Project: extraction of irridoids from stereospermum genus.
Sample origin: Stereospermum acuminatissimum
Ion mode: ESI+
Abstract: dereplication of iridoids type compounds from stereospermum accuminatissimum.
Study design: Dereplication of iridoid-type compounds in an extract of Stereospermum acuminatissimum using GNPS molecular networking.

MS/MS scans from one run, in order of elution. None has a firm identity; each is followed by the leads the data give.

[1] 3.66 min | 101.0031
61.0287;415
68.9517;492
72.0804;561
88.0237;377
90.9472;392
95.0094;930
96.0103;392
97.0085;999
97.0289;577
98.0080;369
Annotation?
Best ion formula, uncertain: C2H6NaOS+. This ion alone may not settle the call. Much of the strong signal is not assigned to this ion.

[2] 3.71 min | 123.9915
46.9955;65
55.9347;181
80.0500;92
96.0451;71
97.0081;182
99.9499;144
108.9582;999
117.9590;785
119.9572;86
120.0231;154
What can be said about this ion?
Likely inorganic or metal-containing ion.

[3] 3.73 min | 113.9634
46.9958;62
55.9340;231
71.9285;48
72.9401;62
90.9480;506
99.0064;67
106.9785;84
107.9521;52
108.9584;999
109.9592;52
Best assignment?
Likely inorganic or metal-containing ion.

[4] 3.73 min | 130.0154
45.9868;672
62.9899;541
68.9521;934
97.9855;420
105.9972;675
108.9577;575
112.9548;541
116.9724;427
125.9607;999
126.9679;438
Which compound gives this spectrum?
Likely inorganic or metal-containing ion.

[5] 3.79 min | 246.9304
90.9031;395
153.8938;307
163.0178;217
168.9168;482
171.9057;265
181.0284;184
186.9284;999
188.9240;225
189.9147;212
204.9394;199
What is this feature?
Likely inorganic or metal-containing ion.

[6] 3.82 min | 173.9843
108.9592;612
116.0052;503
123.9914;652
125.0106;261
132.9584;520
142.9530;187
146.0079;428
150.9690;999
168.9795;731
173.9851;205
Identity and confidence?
Likely inorganic or metal-containing ion.

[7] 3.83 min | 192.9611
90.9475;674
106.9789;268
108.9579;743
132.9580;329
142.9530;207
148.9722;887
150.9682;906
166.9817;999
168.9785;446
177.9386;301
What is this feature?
Likely inorganic or metal-containing ion.

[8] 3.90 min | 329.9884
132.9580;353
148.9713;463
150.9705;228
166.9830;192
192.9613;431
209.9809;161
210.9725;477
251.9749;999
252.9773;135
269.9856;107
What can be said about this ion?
Likely inorganic or metal-containing ion.

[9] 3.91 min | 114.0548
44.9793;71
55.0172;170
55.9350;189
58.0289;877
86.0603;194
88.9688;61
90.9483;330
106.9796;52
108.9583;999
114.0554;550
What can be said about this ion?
The ion is C5H8NO2+.

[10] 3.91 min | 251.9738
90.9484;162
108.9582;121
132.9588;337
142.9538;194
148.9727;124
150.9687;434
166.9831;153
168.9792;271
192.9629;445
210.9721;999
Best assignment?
Likely inorganic or metal-containing ion.

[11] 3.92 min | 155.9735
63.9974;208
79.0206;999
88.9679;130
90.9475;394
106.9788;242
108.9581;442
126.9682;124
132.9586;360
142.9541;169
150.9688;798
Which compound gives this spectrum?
Likely inorganic or metal-containing ion.

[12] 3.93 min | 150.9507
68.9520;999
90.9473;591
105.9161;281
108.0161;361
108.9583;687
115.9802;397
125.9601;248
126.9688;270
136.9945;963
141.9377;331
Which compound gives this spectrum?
Likely inorganic or metal-containing ion.

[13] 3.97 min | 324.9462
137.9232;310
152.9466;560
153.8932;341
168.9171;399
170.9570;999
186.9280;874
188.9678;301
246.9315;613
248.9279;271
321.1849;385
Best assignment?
Likely inorganic or metal-containing ion.

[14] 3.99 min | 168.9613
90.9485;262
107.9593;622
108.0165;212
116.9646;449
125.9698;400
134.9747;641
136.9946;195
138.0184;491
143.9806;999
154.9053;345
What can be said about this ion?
Likely inorganic or metal-containing ion.

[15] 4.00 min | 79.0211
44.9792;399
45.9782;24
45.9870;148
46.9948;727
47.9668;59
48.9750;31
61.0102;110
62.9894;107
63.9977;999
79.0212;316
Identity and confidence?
The ion is C2H7OS+. Class: Sulfoxides.
Peak assignments: 44.9792 CHS+ | 46.9948 CH3S+ | 61.0102 C2H5S+ | 62.9894 CH3OS+ | 79.0212 C2H7OS+ (precursor)

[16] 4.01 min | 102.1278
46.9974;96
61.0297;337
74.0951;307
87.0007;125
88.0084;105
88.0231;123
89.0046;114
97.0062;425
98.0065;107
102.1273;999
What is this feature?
Best ion formula, uncertain: C6H16N+. This spectrum alone may not be enough to confirm it. Much of the strong signal is not assigned to this ion.

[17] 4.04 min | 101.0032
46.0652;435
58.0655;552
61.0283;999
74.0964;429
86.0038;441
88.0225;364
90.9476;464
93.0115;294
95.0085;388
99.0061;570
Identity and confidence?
Best ion formula, uncertain: C2H6NaOS+. This ion alone may not settle the call. Much of the strong signal is not assigned to this ion.

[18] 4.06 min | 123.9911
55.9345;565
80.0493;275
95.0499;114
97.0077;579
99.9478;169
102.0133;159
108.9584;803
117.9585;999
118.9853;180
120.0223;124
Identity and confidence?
Likely inorganic or metal-containing ion.

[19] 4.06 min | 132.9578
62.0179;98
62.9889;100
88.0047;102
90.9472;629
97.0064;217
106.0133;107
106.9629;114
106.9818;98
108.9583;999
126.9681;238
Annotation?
Likely inorganic or metal-containing ion.

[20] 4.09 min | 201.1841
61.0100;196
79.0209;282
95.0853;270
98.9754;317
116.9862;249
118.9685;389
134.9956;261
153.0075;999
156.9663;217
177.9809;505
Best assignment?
Best ion formula, uncertain: C12H25O2+. Much of the strong signal is not assigned to this ion.

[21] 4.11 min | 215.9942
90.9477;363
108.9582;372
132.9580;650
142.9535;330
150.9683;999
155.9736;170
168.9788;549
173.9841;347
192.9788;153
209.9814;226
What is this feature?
Likely inorganic or metal-containing ion.

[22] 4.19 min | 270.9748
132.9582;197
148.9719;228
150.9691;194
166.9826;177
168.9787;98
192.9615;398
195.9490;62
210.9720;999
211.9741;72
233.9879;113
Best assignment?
Likely inorganic or metal-containing ion.

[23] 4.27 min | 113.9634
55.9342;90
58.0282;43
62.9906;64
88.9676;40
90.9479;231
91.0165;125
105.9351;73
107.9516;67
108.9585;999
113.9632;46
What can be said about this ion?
Probably not a sample metabolite as such: iron adduct ion, FeC2H4NO+.

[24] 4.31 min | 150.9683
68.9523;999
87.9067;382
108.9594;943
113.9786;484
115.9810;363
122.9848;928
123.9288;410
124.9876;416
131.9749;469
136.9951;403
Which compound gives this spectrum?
Likely inorganic or metal-containing ion.

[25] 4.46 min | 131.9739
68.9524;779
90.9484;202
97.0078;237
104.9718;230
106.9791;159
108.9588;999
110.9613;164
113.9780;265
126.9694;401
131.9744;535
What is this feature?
Likely inorganic or metal-containing ion.

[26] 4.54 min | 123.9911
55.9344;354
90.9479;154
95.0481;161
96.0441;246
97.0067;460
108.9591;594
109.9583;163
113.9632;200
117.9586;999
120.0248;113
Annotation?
Likely inorganic or metal-containing ion.

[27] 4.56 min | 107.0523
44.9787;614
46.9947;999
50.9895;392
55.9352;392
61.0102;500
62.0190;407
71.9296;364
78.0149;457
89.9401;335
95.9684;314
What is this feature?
C4H11OS+; most likely C4H10OS as [M+H]+. No structure assigned. Much of the strong signal is not assigned to this ion.

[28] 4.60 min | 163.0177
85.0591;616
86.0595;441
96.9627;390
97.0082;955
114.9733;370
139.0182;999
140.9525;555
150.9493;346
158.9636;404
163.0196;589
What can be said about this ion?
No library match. No formula scored well.

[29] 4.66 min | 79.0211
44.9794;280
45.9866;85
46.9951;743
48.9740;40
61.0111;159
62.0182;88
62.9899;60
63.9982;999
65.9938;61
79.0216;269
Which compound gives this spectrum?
The ion is C2H7OS+.
Peak assignments: 44.9794 CHS+ | 46.9951 CH3S+ | 48.9740 HOS+ | 61.0111 C2H5S+ | 62.9899 CH3OS+ | 79.0216 C2H7OS+ (precursor)

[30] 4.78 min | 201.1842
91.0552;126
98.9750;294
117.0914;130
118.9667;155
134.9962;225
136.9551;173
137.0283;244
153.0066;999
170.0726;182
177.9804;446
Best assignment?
Best ion formula, uncertain: C12H25O2+. Much of the strong signal is not assigned to this ion.
